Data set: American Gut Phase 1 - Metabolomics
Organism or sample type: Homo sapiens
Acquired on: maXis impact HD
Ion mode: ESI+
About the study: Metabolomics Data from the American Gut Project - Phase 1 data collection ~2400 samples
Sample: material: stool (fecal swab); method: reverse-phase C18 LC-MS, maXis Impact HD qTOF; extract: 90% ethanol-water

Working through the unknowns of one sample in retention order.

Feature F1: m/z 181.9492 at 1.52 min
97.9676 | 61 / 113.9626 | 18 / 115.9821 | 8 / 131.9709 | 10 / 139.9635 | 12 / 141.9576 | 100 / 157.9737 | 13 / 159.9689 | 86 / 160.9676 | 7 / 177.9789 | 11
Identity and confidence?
Reads as inorganic or metal-containing ion. (p = 0.80)

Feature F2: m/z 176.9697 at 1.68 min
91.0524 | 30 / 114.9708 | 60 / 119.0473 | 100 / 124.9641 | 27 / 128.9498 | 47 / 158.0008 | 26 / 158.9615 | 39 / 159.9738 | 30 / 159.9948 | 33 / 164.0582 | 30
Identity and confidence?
Reads as inorganic or metal-containing ion. (p = 0.65)

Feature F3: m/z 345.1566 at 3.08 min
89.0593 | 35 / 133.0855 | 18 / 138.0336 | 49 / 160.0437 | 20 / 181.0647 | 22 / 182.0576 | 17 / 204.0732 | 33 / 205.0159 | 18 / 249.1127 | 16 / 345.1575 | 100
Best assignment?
Tentative composition C20H22N2NaO2+. Another ion of the same compound would help confirm this.

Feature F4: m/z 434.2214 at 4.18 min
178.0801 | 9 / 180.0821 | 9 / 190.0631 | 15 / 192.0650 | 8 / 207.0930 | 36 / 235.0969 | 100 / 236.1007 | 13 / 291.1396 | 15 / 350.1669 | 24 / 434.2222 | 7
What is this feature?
Tentative composition C24H28N5O3+. A better scan would help confirm this. (p = 0.63).
Peak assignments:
- m/z 434.2222 C24H28N5O3+ precursor
- m/z 235.0969 C14H11N4+
- m/z 192.0650 C10H10NO3+
- m/z 190.0631 C11H10O3+•
Chance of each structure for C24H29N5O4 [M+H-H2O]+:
- 23% Valeryl-4-hydroxyvalsartan, CC(O)CCC(=O)N(Cc1ccc(-c2ccccc2-c2nn[nH]n2)cc1)C(C(=O)O)C(C)C
- 77% not listed

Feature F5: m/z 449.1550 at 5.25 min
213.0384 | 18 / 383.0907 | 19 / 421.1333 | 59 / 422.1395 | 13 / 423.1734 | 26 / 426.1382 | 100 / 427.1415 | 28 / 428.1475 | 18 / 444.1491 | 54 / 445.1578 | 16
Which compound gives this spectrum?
No annotation.

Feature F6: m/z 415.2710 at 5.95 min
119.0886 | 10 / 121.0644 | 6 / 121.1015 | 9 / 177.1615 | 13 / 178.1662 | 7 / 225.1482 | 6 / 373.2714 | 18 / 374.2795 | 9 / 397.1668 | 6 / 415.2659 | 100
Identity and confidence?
Fragments with one fitting formula: 121.1015 C9H13+.

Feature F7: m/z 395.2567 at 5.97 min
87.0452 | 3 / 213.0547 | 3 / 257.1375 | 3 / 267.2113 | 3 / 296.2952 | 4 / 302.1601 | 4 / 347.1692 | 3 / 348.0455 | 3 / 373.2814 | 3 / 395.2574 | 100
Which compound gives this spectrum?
The ion is C24H36NaO3+. Another ion of the same compound would help confirm this.

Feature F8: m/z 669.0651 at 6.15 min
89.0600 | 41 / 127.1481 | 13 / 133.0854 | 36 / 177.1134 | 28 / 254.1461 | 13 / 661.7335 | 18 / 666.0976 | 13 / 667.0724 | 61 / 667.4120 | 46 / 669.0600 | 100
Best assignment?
Fragments with one fitting formula: 127.1481 C9H19+, 89.0600 C4H9O2+. Possible markers: 89.0600 (polyethylene glycol unit).

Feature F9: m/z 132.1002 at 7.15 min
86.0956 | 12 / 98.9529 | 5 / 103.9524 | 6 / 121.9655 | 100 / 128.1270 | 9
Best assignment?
Neutral losses: CH2O2 to 86.0956. Fragments with one fitting formula: 86.0956 C5H12N+.

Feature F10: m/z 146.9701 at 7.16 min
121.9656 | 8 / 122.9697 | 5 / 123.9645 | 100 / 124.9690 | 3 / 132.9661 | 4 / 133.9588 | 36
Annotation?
Reads as inorganic or metal-containing ion. (p = 0.80)

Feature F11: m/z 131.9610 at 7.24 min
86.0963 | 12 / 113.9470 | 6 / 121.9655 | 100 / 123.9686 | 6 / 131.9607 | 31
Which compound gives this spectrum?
Reads as inorganic or metal-containing ion. A better scan would help confirm this. (p = 0.73)

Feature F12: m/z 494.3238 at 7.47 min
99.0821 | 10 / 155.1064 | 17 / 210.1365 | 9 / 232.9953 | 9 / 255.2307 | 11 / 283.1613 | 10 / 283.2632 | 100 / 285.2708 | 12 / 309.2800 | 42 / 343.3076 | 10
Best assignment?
Tentative composition C24H49NO7P+. (p = 0.58).
Peak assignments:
- m/z 309.2800 C20H37O2+
- m/z 283.2632 C18H35O2+
- m/z 255.2307 C16H31O2+
- m/z 155.1064 C9H15O2+

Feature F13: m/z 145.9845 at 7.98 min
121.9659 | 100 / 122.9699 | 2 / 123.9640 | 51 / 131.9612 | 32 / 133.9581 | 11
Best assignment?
Reads as inorganic or metal-containing ion. (p = 0.80)

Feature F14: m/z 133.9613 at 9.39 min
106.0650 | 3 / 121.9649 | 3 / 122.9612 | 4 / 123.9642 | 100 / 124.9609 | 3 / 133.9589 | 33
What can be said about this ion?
Reads as inorganic or metal-containing ion. A better scan would help confirm this. (p = 0.73)

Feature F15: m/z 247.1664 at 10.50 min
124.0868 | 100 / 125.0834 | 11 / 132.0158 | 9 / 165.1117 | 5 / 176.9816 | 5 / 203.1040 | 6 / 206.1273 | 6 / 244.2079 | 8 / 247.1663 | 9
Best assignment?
Tentative composition C12H19N6+. A better scan would help confirm this. (p = 0.90).
Peak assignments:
- m/z 247.1663 C12H19N6+ precursor
- m/z 203.1040 C9H11N6+ (loss of C3H8)
- m/z 124.0868 C6H10N3+
